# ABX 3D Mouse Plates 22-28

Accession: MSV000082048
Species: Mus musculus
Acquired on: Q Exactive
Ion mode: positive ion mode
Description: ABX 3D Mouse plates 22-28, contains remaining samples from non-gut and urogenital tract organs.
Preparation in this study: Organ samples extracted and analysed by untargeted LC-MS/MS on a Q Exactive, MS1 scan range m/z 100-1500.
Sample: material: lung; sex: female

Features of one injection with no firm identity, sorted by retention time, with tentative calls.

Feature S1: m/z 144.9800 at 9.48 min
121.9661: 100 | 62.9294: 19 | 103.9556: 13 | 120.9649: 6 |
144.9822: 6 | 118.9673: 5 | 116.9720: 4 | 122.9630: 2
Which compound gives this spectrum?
Likely inorganic or metal-containing ion. (p = 0.80)

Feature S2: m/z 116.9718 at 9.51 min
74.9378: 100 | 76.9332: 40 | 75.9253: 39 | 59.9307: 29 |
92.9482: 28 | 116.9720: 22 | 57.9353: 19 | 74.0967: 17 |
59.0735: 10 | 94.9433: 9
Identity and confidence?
Likely inorganic or metal-containing ion. (p = 0.80)

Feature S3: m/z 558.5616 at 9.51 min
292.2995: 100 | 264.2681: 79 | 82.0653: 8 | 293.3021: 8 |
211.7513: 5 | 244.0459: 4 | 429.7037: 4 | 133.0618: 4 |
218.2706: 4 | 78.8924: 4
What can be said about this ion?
Best ion formula, uncertain: C38H72NO+. A better scan would help confirm this. (p = 0.83).
Assigned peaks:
292.2995 = C20H38N+
264.2681 = C18H34N+
82.0653 = C5H8N+

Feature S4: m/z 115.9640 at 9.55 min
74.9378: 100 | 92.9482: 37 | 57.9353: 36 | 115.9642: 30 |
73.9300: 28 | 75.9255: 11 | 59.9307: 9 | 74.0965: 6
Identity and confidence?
Likely inorganic or metal-containing ion. (p = 0.80)

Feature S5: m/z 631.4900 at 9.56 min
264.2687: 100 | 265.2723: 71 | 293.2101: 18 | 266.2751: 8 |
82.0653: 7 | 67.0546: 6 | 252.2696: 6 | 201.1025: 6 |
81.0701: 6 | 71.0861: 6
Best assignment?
Best ion formula, uncertain: C39H67O6+. This ion alone may not settle the call. Some main peaks are unassigned, so the spectrum may be mixed.

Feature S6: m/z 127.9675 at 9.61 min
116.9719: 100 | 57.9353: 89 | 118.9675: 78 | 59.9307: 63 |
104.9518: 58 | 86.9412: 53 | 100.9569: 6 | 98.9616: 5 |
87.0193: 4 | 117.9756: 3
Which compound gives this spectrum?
Likely inorganic or metal-containing ion. (p = 0.80)

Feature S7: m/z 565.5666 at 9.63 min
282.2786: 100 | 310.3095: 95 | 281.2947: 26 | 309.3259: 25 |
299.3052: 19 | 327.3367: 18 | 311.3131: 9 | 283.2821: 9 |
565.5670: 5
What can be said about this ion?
Likely N-[2-(hexadecanoylamino)ethyl]octadecanamide, CCCCCCCCCCCCCCCCCC(=O)NCCNC(=O)CCCCCCCCCCCCCCC or a close isomer (C36H72N2O2, [M+H]+). Class: Fatty Acyls. (p = 0.73).
Ranked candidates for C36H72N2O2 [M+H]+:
N-[2-(hexadecanoylamino)ethyl]octadecanamide, CCCCCCCCCCCCCCCCCC(=O)NCCNC(=O)CCCCCCCCCCCCCCC, p=0.73
none of these, p=0.27
Assigned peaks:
565.5670 = C36H73N2O2+ precursor
327.3367 = C20H43N2O+
310.3095 = C20H40NO+
309.3259 = C20H41N2+
299.3052 = C18H39N2O+
282.2786 = C18H36NO+
281.2947 = C18H37N2+

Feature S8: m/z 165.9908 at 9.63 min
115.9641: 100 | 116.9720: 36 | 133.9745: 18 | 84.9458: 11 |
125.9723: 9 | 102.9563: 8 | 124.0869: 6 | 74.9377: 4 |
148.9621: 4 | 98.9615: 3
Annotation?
Likely inorganic or metal-containing ion. (p = 0.80)
